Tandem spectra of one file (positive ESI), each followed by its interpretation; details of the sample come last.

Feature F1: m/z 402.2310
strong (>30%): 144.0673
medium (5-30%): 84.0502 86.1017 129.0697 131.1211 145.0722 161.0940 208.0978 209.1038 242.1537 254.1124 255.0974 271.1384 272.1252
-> C17H32N5O6+; most likely C17H31N5O6 as [M+H]+. No structure assigned. Likely class: Polypeptides. It comes off at 2.2 min.
Assigned peaks: 272.1252 = C11H18N3O5+ (C6H14N2O lost); 271.1384 = C11H19N4O4+ (C6H13NO2 lost); 255.0974 = C11H15N2O5+ (C6H17N3O lost); 254.1124 = C11H16N3O4+ (C6H16N2O2 lost); 208.0978 = C11H14NO3+ (C6H18N4O3 lost); 161.0940 = C9H11N3+•; 144.0673 = C9H8N2+•; 129.0697 = C10H9+
Chance of each structure for C17H31N5O6 [M+H]+: CCC(C)C(N)C(=O)NC(CCC(N)=O)C(=O)NC(CCC(N)=O)C(=O)OC (in silico) (0.08); COC(=O)C(CCC(N)=O)NC(=O)C(CCC(N)=O)NC(=O)C(N)CC(C)C (in silico) (0.07); other (0.85)

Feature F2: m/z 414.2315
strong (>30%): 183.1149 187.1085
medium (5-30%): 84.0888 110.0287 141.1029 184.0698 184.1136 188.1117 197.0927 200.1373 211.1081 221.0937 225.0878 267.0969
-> Ion formula probably C18H32N5O6+. It comes off at 2.2 min.
Assigned peaks: 267.0969 = C12H15N2O5+ (C6H17N3O lost); 225.0878 = C10H13N2O4+ (C8H19N3O2 lost); 221.0937 = C11H13N2O3+ (C7H19N3O3 lost); 211.1081 = C10H15N2O3+; 197.0927 = C9H13N2O3+; 187.1085 = C8H15N2O3+; 184.1136 = C13H14N+; 141.1029 = C7H13N2O+

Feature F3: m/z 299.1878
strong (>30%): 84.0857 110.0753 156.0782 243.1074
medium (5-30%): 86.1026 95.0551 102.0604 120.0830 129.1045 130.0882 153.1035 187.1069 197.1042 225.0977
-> By mass alone: 153.1035 C8H13N2O+. It comes off at 2.4 min.

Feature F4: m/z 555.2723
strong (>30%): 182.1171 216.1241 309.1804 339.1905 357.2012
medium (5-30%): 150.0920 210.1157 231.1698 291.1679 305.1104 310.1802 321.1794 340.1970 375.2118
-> Precursor loses C6H12O6 to 375.2118, C12H20O10 to 231.1698. It comes off at 2.6 min.

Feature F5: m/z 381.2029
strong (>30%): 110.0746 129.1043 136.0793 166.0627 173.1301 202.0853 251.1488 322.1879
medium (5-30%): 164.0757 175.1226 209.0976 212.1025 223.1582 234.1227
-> No confident match or formula. It comes off at 2.7 min.

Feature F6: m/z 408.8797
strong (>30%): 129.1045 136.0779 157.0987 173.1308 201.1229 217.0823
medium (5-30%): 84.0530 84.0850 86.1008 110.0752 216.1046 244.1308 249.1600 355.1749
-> Unassigned. It comes off at 2.7 min.

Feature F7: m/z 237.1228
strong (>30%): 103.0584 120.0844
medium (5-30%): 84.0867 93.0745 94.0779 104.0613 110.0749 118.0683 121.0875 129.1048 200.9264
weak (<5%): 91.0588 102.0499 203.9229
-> C12H17N2O3+; most likely C12H16N2O3 as [M+H]+. No structure assigned. Some main peaks are unassigned, so the spectrum may be mixed. It comes off at 2.7 min.

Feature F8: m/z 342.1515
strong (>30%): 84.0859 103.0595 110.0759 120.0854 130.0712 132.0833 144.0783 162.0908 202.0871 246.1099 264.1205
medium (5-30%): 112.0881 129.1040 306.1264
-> Precursor loses C6H12O6 to 162.0908. It comes off at 2.7 min.

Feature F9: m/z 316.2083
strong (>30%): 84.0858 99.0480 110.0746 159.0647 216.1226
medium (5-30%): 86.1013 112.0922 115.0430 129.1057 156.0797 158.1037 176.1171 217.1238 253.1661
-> Ion formula probably C16H30NO5+. A better scan would help confirm this. Some main peaks are unassigned, so the spectrum may be mixed. It comes off at 2.7 min.

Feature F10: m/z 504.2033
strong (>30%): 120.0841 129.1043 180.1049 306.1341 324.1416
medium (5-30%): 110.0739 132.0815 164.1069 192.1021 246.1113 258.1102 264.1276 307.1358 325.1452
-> Precursor loses C6H12O6 to 324.1416. By mass alone: 132.0815 C9H10N+. It comes off at 2.8 min.

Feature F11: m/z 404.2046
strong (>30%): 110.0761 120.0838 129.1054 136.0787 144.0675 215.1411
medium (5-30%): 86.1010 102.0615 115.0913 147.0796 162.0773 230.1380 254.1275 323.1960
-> Unassigned. It comes off at 2.8 min.

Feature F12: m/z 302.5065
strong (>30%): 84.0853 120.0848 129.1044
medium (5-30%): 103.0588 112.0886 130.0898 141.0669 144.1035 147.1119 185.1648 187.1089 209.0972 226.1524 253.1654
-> No annotation. It comes off at 2.8 min.

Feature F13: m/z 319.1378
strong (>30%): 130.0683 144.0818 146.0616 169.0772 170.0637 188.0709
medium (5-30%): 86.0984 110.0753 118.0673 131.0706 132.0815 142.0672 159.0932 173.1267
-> Composition C15H19N4O4+; not identified further. Some main peaks are unassigned, so the spectrum may be mixed. It comes off at 2.8 min.

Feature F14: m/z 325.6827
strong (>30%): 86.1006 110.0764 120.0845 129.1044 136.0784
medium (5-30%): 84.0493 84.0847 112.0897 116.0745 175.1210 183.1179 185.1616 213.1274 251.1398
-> No annotation. It comes off at 2.8 min.

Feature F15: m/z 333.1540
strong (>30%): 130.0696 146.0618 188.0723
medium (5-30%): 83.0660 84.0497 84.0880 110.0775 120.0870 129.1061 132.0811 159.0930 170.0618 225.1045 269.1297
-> C16H21N4O4+; most likely C16H20N4O4 as [M+H]+. No structure assigned. Some main peaks are unassigned, so the spectrum may be mixed. It comes off at 2.9 min.

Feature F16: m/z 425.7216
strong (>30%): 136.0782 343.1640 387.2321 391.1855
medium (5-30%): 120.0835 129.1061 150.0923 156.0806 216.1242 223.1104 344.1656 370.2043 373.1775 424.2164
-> By mass alone: 156.0806 C11H10N+, 150.0923 C9H12NO+. It comes off at 2.9 min.

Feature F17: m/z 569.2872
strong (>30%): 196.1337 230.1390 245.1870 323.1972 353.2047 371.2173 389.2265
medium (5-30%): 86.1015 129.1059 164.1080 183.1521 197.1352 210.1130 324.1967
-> Precursor loses C6H12O6 to 389.2265, C12H20O10 to 245.1870. By mass alone: 164.1080 C10H14NO+. It comes off at 2.9 min.

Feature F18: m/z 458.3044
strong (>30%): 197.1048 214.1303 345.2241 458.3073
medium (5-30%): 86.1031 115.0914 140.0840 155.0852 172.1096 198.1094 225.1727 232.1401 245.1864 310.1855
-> C20H40N7O5+; most likely C20H39N7O5 as [M+H]+. No structure assigned. It comes off at 3.0 min.
Assigned peaks: 458.3073 = precursor; 345.2241 = C14H29N6O4+ (C6H11NO lost); 245.1864 = C12H25N2O3+; 232.1401 = C8H18N5O3+; 214.1303 = C8H16N5O2+; 155.0852 = C12H11+

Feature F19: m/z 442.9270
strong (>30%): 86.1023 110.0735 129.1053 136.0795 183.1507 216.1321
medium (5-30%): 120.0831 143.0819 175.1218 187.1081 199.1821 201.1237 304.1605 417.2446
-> Not annotated. It comes off at 3.0 min.

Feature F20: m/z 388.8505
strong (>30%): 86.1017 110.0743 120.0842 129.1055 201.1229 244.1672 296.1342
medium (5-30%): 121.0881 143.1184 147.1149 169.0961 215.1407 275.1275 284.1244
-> Unknown. It comes off at 3.1 min.

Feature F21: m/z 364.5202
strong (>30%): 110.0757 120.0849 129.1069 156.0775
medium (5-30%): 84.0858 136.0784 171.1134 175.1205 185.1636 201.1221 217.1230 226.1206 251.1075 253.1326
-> No annotation. It comes off at 3.1 min.

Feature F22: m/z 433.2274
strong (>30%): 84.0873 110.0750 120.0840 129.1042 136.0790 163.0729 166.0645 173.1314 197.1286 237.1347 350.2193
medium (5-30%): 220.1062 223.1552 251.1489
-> No annotation. It comes off at 3.1 min.

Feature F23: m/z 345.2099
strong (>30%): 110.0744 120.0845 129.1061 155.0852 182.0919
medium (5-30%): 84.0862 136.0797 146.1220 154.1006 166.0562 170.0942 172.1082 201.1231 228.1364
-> Ion formula probably C15H29N4O5+. The call may need more than this one scan. Some main peaks are unassigned, so the spectrum may be mixed. It comes off at 3.1 min.

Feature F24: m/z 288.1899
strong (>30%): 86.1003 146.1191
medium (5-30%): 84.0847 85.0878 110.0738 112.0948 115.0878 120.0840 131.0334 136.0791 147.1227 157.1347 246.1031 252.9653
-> Unknown. It comes off at 3.1 min.

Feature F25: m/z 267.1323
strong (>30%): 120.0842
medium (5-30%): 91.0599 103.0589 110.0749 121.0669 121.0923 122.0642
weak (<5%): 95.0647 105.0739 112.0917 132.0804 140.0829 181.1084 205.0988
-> C13H19N2O4+; most likely C13H18N2O4 as [M+H]+. No structure assigned. Some main peaks are unassigned, so the spectrum may be mixed. It comes off at 3.1 min.

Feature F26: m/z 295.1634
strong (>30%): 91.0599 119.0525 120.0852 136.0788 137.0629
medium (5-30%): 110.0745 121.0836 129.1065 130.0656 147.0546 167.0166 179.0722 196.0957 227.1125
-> C15H23N2O4+; most likely C15H22N2O4 as [M+H]+. No structure assigned. Some main peaks are unassigned, so the spectrum may be mixed. It comes off at 3.1 min.

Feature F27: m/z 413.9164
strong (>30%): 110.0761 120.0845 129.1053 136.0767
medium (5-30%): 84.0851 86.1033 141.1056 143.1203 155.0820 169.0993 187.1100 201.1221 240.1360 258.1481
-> By mass alone: 136.0767 C8H10NO+. It comes off at 3.1 min.

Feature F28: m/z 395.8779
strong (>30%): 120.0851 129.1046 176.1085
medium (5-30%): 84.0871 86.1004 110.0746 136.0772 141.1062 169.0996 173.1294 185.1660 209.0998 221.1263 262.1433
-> By mass alone: 136.0772 C8H10NO+. It comes off at 3.1 min.

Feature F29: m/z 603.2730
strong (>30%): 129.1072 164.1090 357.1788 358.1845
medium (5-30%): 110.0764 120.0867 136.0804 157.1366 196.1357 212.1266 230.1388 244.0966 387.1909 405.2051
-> No annotation. It comes off at 3.2 min.

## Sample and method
Source: Mus musculus
MS platform: maXis 4G
Treatment: PLT bile acid gavage
Extract: methanol-water (7:3)
Material: stomach
Data set: Bile acids gavage experiment
Keywords: bile acids, mice
